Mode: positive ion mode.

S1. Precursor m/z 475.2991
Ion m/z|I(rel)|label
251.0469|940|C12H12O4P+
252.0513|211|
253.0668|41|
307.1068|1000|
308.1092|136|
363.1714|666|C20H28O4P+ (loss of C8H16)
364.1733|199|
472.3750|57|
473.3430|51|
Likely formula C28H43O4P ([M+H]+, ion C28H44O4P+). Likely class: Organic phosphoric acids and derivatives. (p = 0.89). Elutes at 8.4 min.
Ranked candidates for C28H43O4P [M+H]+: bis(2,4-ditert-butylphenyl) hydrogen phosphate, CC(C)(C)c1ccc(OP(=O)(O)Oc2ccc(C(C)(C)C)cc2C(C)(C)C)c(C(C)(C)C)c1 (0.30) | bis(2,6-ditert-butylphenyl) hydrogen phosphate, CC(C)(C)c1cccc(C(C)(C)C)c1OP(=O)(O)Oc1c(C(C)(C)C)cccc1C(C)(C)C (0.07) | CC(C)(C)CC(C)(C)c1ccc(OP(=O)(O)Oc2ccc(C(C)(C)CC(C)(C)C)cc2)cc1 (0.04) | bis(3,5-ditert-butylphenyl) hydrogen phosphate, CC(C)(C)c1cc(OP(=O)(O)Oc2cc(C(C)(C)C)cc(C(C)(C)C)c2)cc(C(C)(C)C)c1 (0.03) | other (0.56)

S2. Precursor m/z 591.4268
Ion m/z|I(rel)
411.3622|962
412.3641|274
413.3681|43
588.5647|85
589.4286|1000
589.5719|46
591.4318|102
Likely formula C35H58O7 ([M+H]+, ion C35H59O7+). Elutes at 8.5 min.

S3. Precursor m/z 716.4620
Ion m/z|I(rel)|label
89.0605|20|C4H9O2+
144.0745|23|
177.1127|14|C8H17O4+
227.1283|14|C12H19O4+
377.2086|13|C25H29O3+
716.4587|1000|C34H70NO12S+ precursor
Ion formula probably C34H70NO12S+. This scan alone may not settle the call. (p = 0.79). Elutes at 8.8 min.

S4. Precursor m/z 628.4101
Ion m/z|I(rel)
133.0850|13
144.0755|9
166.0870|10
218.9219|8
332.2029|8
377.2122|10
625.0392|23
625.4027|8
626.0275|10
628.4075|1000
Ion formula probably C30H62NO10S+. This scan alone may not settle the call. Elutes at 8.9 min.

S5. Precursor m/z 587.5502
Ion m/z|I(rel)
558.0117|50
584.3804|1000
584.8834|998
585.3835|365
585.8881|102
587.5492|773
Ion formula probably C36H72N2NaO2+. This ion alone may not settle the call. Some main peaks are unassigned, so the spectrum may be mixed. Elutes at 9.0 min.

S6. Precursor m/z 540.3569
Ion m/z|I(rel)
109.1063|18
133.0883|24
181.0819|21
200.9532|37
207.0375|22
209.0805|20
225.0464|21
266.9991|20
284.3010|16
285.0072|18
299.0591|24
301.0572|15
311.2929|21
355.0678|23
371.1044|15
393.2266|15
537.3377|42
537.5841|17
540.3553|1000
Ion formula probably C26H54NO8S+. This scan alone may not settle the call. Elutes at 9.0 min.

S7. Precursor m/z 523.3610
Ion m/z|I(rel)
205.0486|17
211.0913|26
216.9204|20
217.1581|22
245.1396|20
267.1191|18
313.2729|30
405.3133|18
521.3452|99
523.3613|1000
Ion formula probably C28H52NaO7+. Elutes at 9.1 min.

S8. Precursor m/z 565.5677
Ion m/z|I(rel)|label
281.2948|195|C18H37N2+
282.2801|1000|C18H36NO+
283.2809|241|
299.3050|216|C18H39N2O+
309.3255|159|C20H41N2+
310.3109|846|C20H40NO+
311.3161|157|
327.3369|257|C20H43N2O+
565.5712|53|C36H73N2O2+ precursor
Likely N-[2-(hexadecanoylamino)ethyl]octadecanamide, CCCCCCCCCCCCCCCCCC(=O)NCCNC(=O)CCCCCCCCCCCCCCC or a close isomer (C36H72N2O2, [M+H]+). Likely class: Fatty Acyls. (p = 0.73). Elutes at 9.3 min.
Ranked candidates for C36H72N2O2 [M+H]+: N-[2-(hexadecanoylamino)ethyl]octadecanamide, CCCCCCCCCCCCCCCCCC(=O)NCCNC(=O)CCCCCCCCCCCCCCC (0.73) | other (0.27)

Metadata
Source: Homo sapiens
Instrument: maXis
Study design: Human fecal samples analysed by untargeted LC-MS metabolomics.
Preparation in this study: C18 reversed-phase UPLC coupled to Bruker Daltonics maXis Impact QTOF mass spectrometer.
Run details: method: C18 reversed-phase UPLC, Bruker maXis Impact QTOF; material: feces
Dataset: ONR - Human- QTOF
Tags: human, fecal
Accession: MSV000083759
